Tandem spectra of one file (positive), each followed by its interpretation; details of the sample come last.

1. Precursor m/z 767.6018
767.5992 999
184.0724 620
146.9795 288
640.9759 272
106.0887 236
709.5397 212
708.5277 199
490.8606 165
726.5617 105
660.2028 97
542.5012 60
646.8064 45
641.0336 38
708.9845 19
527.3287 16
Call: Best ion formula, uncertain: C42H85N2NaO6P+. Elutes at 14.6 min.

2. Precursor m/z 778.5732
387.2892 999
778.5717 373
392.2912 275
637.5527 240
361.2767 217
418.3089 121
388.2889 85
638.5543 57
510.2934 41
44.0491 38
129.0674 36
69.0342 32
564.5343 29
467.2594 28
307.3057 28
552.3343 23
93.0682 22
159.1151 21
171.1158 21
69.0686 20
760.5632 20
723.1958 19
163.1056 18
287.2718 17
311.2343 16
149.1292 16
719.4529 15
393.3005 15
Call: Tentatively the lipid PE O-40:6 (C45H80NO7P, [M+H]+). Elutes at 14.6 min.

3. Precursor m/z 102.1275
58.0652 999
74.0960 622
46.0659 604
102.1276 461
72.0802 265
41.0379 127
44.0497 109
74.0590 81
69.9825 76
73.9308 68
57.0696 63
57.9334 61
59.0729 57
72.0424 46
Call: Tentatively Triethylamine, CCN(CC)CC or a related isomer (C6H15N, [M+H]+). Likely class: Organonitrogen compounds. Elutes at 14.8 min.
Candidates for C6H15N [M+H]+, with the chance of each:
  47% Triethylamine, CCN(CC)CC
  53% none of these

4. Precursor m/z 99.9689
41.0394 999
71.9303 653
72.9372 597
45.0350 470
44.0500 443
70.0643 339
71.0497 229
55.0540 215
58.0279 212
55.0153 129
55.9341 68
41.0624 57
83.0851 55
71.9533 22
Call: Unassigned. Elutes at 14.9 min.

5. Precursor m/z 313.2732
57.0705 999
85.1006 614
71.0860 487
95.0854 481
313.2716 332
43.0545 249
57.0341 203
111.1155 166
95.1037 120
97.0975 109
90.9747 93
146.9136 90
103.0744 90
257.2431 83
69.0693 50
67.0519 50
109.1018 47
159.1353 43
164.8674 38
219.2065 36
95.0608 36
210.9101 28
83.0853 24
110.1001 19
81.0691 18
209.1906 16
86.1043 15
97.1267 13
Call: Probably MG 16:0, C19H38O4, as [M+H-H2O]+. Elutes at 14.9 min.

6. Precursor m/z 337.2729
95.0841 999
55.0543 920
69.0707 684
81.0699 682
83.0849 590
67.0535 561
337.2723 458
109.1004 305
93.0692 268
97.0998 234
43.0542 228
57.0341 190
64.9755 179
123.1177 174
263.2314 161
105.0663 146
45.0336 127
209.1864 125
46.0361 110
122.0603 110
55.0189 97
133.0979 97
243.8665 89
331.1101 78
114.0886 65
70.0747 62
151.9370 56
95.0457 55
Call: Assigned ions: 95.0841 C7H11+, 55.0543 C4H7+. Tentatively the lipid MG 18:2 (C21H38O4, [M+H-H2O]+). Elutes at 14.9 min.

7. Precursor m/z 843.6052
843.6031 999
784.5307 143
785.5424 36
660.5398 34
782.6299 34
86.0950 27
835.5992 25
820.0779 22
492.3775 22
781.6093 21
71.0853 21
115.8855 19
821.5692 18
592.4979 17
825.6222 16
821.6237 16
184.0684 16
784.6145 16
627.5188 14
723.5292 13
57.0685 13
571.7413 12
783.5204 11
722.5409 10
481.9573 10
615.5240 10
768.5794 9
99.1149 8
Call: Tentatively the lipid PC O-40:6 (C48H86NO7P, [M+Na]+). The selected precursor is its M+1 isotope peak. Elutes at 15.0 min.

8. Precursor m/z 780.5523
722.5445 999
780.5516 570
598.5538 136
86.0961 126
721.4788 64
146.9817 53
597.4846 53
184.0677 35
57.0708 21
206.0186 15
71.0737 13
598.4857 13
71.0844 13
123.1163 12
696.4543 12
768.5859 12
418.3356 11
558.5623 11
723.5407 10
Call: Tentatively the lipid PC 34:2 (C42H80NO8P, [M+Na]+). This scan alone may not settle the call. Elutes at 15.0 min.

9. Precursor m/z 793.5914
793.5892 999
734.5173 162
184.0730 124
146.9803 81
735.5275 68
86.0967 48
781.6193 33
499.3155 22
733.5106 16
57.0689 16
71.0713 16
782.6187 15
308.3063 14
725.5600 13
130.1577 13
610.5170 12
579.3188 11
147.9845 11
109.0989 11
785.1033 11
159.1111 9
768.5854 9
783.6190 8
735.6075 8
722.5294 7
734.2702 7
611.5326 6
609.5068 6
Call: Losses from the precursor: C3H9N to 734.5173. By mass alone: 130.1577 C8H20N+, 86.0967 C5H12N+, 57.0689 C4H9+. Elutes at 15.0 min.

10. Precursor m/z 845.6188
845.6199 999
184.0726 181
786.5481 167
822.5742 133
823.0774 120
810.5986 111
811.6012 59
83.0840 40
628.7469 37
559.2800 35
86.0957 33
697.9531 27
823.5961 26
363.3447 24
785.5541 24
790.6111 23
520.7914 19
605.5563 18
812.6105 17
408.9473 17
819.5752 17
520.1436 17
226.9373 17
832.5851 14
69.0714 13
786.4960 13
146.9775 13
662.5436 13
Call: By mass alone: 86.0957 C5H12N+, 83.0840 C6H11+. Elutes at 15.3 min.

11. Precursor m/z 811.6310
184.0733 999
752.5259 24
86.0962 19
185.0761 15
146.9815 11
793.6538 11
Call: Best ion formula, uncertain: C46H88N2O7P+. Elutes at 15.3 min.

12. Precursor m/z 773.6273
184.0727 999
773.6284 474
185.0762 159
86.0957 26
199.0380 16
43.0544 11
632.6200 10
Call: Probably PC O-36:2, C44H86NO7P, as [M+H]+. The selected precursor is its M+1 isotope peak. Elutes at 15.3 min.

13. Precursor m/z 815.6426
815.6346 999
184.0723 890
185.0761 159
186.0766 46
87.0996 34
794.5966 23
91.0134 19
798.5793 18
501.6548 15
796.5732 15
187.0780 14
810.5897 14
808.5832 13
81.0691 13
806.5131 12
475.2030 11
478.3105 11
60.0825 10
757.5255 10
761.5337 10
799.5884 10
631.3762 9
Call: Best ion formula, uncertain: C47H89N2NaO5P+. Another ion of the same compound would help confirm this. Elutes at 15.4 min.

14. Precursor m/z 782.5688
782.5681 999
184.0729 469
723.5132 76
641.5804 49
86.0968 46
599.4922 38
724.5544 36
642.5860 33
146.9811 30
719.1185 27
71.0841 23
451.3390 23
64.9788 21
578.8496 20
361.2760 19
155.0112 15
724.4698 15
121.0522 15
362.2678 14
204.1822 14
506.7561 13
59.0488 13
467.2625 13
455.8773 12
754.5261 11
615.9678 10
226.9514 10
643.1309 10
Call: Assigned ions: 724.5544 C42H79NO6P+, 641.5804 C43H77O3+, 451.3390 C27H47O5+, 184.0729 C5H15NO4P+, 86.0968 C5H12N+, 71.0841 C5H11+. Best ion formula, uncertain: C44H81NO8P+. Likely class: Glycerophospholipids. Elutes at 15.4 min.

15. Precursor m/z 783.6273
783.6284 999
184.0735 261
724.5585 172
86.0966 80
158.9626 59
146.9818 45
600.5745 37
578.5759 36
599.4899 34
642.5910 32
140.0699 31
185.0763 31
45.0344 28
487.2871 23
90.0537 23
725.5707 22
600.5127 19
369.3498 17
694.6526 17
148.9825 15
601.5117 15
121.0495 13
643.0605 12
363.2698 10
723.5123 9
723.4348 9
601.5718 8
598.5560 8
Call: By mass alone: 90.0537 C3H8NO2+, 86.0966 C5H12N+, 45.0344 C2H5O+. Elutes at 15.4 min.

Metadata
Organism or sample type: Homo sapiens
Instrument: 6545 Q-TOF LC/MS
Run details: method: reversed-phase LC; dose: 5 uL injection
Data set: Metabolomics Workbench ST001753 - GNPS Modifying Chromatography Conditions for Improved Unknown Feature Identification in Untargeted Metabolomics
Tags: GNPS
Repository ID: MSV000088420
